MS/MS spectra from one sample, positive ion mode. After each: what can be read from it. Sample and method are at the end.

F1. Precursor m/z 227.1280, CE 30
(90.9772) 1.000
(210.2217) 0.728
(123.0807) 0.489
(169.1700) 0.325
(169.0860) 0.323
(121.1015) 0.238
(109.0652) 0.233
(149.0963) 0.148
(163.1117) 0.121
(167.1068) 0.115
Likely formula C12H18O4 ([M+H]+, ion C12H19O4+). The spectrum may be mixed. RT = 10.7 min

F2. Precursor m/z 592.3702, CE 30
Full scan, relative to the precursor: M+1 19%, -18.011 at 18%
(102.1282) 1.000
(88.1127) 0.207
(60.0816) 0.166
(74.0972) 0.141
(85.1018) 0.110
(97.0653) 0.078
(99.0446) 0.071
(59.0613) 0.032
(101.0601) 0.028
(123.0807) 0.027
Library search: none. Candidate ion formulas, none certain: C29H54NO11+ 0.69. Assuming C29H54NO11+: fragments: 99.0446 C5H7O2+, 97.0653 C6H9O+, 85.1018 C6H13+. RT = 10.7 min

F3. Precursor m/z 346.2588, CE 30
(102.1282) 1.000 C6H16N+
(74.0972) 0.474 C4H12N+
(60.0816) 0.266 C3H10N+
(88.1127) 0.176 C5H14N+
(85.1018) 0.093 C6H13+
(113.0600) 0.052 C6H9O2+
(99.0447) 0.048 C5H7O2+
(97.0653) 0.046 C6H9O+
(123.0808) 0.031
(101.0602) 0.030
Ion formula probably C18H36NO5+. (p = 0.80) The spectrum may be mixed. RT = 10.8 min

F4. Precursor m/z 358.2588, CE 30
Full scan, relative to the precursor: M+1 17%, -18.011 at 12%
(88.1127) 1.000 C5H14N+
(102.1282) 0.961 C6H16N+
(60.0816) 0.885 C3H10N+
(74.0972) 0.480 C4H12N+
(99.0446) 0.088 C5H7O2+
(85.1018) 0.075 C6H13+
(97.0654) 0.064 C6H9O+
(123.0808) 0.060 C8H11O+
(101.0603) 0.039
(109.0652) 0.038
Ion formula probably C19H36NO5+. (p = 0.79). RT = 11.0 min

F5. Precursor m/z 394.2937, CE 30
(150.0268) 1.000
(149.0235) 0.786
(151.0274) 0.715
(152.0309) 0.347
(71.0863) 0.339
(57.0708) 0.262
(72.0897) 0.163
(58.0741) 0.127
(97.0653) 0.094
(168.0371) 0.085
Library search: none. Formula: undetermined. Small ions: 97.0653 C6H9O+, 71.0863 C5H11+. RT = 11.2 min

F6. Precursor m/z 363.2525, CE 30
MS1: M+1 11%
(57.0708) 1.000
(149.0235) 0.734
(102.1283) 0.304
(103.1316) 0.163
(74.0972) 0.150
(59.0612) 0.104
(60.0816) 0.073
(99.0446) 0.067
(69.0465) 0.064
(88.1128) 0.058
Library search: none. Formula: undetermined. Small ions: 102.1283 C6H16N+, 99.0446 C5H7O2+, 88.1128 C5H14N+, 74.0972 C4H12N+. RT = 11.4 min

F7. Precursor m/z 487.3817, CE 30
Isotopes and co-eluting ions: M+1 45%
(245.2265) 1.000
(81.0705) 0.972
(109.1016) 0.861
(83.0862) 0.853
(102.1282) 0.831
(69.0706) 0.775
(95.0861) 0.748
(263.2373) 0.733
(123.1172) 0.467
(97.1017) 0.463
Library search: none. Formula: undetermined. Small ions: 123.1172 C9H15+, 109.1016 C8H13+, 102.1282 C6H16N+, 97.1017 C7H13+, 95.0861 C7H11+, 83.0862 C6H11+, 81.0705 C6H9+, 69.0706 C5H9+. RT = 11.4 min

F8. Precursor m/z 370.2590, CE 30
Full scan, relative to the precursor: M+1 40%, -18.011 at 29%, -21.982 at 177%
(102.1282) 1.000 C6H16N+
(129.0549) 0.906 C6H9O3+
(147.0653) 0.854 C6H11O4+
(111.0445) 0.521 C6H7O2+
(88.1127) 0.449 C5H14N+
(101.0602) 0.410 C5H9O2+
(130.0582) 0.368
(71.0863) 0.350 C5H11+
(57.0708) 0.294 C4H9+
(148.0686) 0.276
Ion formula probably C20H36NO5+. (p = 0.77). RT = 11.4 min

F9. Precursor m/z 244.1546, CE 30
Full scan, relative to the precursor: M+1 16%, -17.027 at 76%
(226.2167) 1.000
(167.1068) 0.444 C10H15O2+ (loss of C2H7NO2)
(169.0861) 0.437 C9H13O3+ (loss of C3H9NO)
(123.0807) 0.365 C8H11O+ (loss of C4H11NO3)
(121.1015) 0.265 C9H13+ (loss of C3H9NO4)
(74.0972) 0.245
(149.0962) 0.205 C10H13O+ (loss of C2H9NO3)
(107.9672) 0.199
(226.1803) 0.191
(198.1854) 0.155
The ion is C12H22NO4+. (p = 1.00). RT = 11.6 min

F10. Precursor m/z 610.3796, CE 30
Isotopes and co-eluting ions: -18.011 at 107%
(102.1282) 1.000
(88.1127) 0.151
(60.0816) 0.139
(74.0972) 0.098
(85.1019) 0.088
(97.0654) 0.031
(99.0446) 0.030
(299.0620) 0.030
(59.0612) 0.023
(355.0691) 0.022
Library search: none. Candidate ion formulas, none certain: C29H56NO12+ 0.66. Small ions: 102.1282 C6H16N+, 88.1127 C5H14N+, 85.1019 C6H13+, 74.0972 C4H12N+. RT = 11.6 min

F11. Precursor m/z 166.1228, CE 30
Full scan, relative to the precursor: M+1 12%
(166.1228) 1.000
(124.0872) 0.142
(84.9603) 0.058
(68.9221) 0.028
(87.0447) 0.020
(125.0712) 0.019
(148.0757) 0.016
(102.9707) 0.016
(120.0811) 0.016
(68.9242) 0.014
Ion formula probably C10H16NO+. This spectrum alone may not be enough to confirm it. RT = 11.6 min

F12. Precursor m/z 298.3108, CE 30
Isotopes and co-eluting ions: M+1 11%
(298.3106) 1.000 precursor
(57.0707) 0.007 C4H9+
(60.0816) 0.006 C3H10N+
The ion is C19H40NO+. This scan alone may not settle the call. (p = 0.97). RT = 11.9 min.
Possible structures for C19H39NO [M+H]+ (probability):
- N,N-dipropyltridecanamide, CCCCCCCCCCCCC(=O)N(CCC)CCC: 0.11
- N-ethyl-N-propyltetradecanamide, CCCCCCCCCCCCCC(=O)N(CC)CCC: 0.04
- something else: 0.85

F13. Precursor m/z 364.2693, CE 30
(60.0816) 1.000
(102.1282) 0.757
(88.1127) 0.226
(74.0972) 0.188
(57.0708) 0.166 C4H9+
(99.0446) 0.114 C5H7O2+
(97.0653) 0.089 C6H9O+
(101.0603) 0.088 C5H9O2+
(85.1018) 0.081 C6H13+
(149.0234) 0.078
Ion formula probably C18H38NO6+. (p = 0.88) The spectrum may be mixed. RT = 12.0 min

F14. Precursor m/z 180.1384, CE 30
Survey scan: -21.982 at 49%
(180.1384) 1.000 precursor
(123.0807) 0.048 C8H11O+ (loss of C3H7N)
(138.0915) 0.041 C8H12NO+ (loss of C3H6)
(89.0603) 0.039
(107.0707) 0.033
(162.1279) 0.028 C11H16N+ (loss of H2O)
(162.0915) 0.026
(87.0446) 0.019
(101.0965) 0.017 C6H13O+ (loss of C5H5N)
(163.1326) 0.015
Ion formula probably C11H18NO+. (p = 0.76). RT = 12.2 min

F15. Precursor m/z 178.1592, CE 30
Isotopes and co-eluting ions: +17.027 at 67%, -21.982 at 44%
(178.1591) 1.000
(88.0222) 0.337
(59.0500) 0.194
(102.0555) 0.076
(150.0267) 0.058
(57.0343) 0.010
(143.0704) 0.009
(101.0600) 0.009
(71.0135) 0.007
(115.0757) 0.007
Ion formula probably C12H20N+. This spectrum alone may not be enough to confirm it. RT = 12.2 min

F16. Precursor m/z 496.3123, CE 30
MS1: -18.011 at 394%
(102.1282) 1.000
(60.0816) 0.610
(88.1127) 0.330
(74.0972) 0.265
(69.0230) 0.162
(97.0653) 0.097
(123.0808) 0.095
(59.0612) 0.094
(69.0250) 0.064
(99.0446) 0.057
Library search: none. Formula: undetermined. Small ions: 123.0808 C8H11O+, 102.1282 C6H16N+, 99.0446 C5H7O2+, 97.0653 C6H9O+, 88.1127 C5H14N+, 74.0972 C4H12N+. RT = 12.3 min

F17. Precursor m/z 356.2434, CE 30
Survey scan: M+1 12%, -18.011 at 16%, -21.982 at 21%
(102.1282) 1.000 C6H16N+
(88.1127) 0.180 C5H14N+
(60.0817) 0.086 C3H10N+
(74.0972) 0.086 C4H12N+
(85.1018) 0.060 C6H13+
(249.1843) 0.021
Ion formula probably C19H34NO5+. (p = 0.87). RT = 12.6 min.
Possible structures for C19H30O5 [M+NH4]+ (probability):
- Dodecyl gallate, CCCCCCCCCCCCOC(=O)c1cc(O)c(O)c(O)c1: 0.18
- something else: 0.82

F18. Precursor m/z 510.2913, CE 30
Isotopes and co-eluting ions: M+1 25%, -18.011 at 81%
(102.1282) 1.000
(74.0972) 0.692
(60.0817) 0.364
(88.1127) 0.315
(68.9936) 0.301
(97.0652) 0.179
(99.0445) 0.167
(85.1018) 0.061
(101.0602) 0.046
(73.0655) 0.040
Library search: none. Formula: undetermined. Small ions: 102.1282 C6H16N+, 99.0445 C5H7O2+, 97.0652 C6H9O+, 88.1127 C5H14N+, 85.1018 C6H13+, 74.0972 C4H12N+. RT = 12.7 min

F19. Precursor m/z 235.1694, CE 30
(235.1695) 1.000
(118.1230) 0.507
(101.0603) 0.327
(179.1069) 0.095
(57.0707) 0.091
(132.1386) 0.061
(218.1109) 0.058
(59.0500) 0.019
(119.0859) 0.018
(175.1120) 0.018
Likely formula C15H22O2 ([M+H]+, ion C15H23O2+). RT = 12.8 min

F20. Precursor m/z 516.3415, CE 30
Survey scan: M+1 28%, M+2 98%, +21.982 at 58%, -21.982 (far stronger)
(473.3006) 1.000 C23H47NaO6P+ (loss of C2H5N)
(102.1282) 0.670 C6H16N+
(176.9925) 0.509 C3H7NaO5P+
(88.1127) 0.186 C5H14N+
(60.0817) 0.129 C3H10N+
(74.0972) 0.095 C4H12N+
(195.0028) 0.077 C3H9NaO6P+
(120.9663) 0.062
(85.1018) 0.062 C6H13+
(393.3342) 0.047 C23H46NaO3+ (loss of C2H6NO3P)
Tentatively the lipid LPE O-20:1 (C25H52NO6P, [M+Na]+). (p = 0.69). RT = 13.0 min

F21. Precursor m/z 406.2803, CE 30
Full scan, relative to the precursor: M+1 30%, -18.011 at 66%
(102.1282) 1.000 C6H16N+
(88.1127) 0.180 C5H14N+
(60.0816) 0.119 C3H10N+
(85.1018) 0.096 C6H13+
(74.0972) 0.059 C4H12N+
Ion formula probably C20H40NO7+. This ion alone may not settle the call. (p = 0.63). RT = 13.3 min

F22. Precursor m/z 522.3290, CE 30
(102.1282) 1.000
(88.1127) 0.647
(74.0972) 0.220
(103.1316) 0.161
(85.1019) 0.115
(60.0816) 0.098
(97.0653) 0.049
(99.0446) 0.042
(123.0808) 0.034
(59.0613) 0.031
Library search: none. Candidate ion formulas, none certain: C25H48NO10+ 0.39. Small ions: 102.1282 C6H16N+, 88.1127 C5H14N+, 85.1019 C6H13+, 74.0972 C4H12N+. The spectrum may be mixed. RT = 13.4 min

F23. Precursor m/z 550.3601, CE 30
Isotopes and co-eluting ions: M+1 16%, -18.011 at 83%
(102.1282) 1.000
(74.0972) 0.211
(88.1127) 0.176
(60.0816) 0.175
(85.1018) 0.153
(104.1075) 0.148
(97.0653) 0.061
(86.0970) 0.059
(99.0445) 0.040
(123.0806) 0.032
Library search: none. Candidate ion formulas, none certain: C27H52NO10+ 0.55. Assuming C27H52NO10+: fragments: 99.0445 C5H7O2+, 97.0653 C6H9O+, 85.1018 C6H13+. RT = 13.9 min

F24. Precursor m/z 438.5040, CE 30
(438.5036) 1.000 precursor
(102.1283) 0.169 C6H16N+
(60.0816) 0.105 C3H10N+
(74.0972) 0.056 C4H12N+
(88.1127) 0.031 C5H14N+
(97.0653) 0.028
(99.0446) 0.025
(85.1019) 0.024 C6H13+
(101.0603) 0.021
(59.0612) 0.012
Ion formula probably C30H64N+. (p = 0.74) The spectrum may be mixed. RT = 13.9 min.
Possible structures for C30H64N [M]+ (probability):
- triethyl(tetracosyl)azanium, CCCCCCCCCCCCCCCCCCCCCCCC[N+](CC)(CC)CC: 0.10
- something else: 0.90

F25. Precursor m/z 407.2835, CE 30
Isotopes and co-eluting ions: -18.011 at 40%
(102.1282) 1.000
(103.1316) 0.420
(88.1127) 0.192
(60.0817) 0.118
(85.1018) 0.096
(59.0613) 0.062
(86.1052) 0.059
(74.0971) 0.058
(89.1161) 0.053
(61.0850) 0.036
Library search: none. Formula: undetermined. Small ions: 102.1282 C6H16N+, 88.1127 C5H14N+, 85.1018 C6H13+, 74.0971 C4H12N+. RT = 14.0 min

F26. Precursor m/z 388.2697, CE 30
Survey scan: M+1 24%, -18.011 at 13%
(102.1282) 1.000
(88.1127) 0.802
(60.0816) 0.222
(74.0972) 0.203
(85.1019) 0.084 C6H13+
(69.0114) 0.037
(129.0549) 0.022
Ion formula probably C20H38NO6+. (p = 0.81). RT = 14.0 min

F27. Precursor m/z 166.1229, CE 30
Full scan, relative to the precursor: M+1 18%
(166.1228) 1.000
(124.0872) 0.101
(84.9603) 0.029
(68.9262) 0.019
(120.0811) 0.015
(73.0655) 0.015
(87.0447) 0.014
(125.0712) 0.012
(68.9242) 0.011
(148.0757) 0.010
Ion formula probably C10H16NO+. This spectrum alone may not be enough to confirm it. RT = 14.1 min

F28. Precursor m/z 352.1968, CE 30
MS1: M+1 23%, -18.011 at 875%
(102.1282) 1.000
(74.0971) 0.645
(88.1127) 0.559
(97.0654) 0.393 C6H9O+
(60.0816) 0.302
(101.0601) 0.298 C5H9O2+
(113.0601) 0.193 C6H9O2+
(59.0500) 0.190 C3H7O+
(131.0702) 0.104 C6H11O3+
(85.1018) 0.097 C6H13+
Ion formula probably C15H30NO8+. (p = 0.78). RT = 14.1 min

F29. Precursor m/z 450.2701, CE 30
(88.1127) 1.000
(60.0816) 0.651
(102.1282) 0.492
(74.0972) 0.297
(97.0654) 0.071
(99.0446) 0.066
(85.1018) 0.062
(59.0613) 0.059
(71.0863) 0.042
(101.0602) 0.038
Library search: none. Formula: undetermined. Small ions: 102.1282 C6H16N+, 99.0446 C5H7O2+, 97.0654 C6H9O+, 88.1127 C5H14N+, 85.1018 C6H13+, 74.0972 C4H12N+. The spectrum may be mixed. RT = 14.2 min

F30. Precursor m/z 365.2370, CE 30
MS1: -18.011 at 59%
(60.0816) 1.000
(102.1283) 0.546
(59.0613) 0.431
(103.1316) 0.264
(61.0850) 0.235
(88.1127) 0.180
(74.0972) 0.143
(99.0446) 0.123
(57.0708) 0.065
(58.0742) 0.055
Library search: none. Formula: undetermined. Small ions: 102.1283 C6H16N+, 99.0446 C5H7O2+, 88.1127 C5H14N+, 74.0972 C4H12N+. RT = 14.4 min

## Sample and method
Organism or sample type: Homo sapiens
Mass spectrometer: Thermo Q Exactive Orbitrap
Preparation in this study: Cells scraped, lipids extracted with methanol/MTBE/water, upper phase dried; reversed-phase C18 LC on Thermo Q Exactive Orbitrap with positive/negative polarity switching.
Strain: MiaPaCa-2
Material: pancreatic cancer cells
Extract: methanol/MTBE/water lipid extraction (upper MTBE phase)
Sample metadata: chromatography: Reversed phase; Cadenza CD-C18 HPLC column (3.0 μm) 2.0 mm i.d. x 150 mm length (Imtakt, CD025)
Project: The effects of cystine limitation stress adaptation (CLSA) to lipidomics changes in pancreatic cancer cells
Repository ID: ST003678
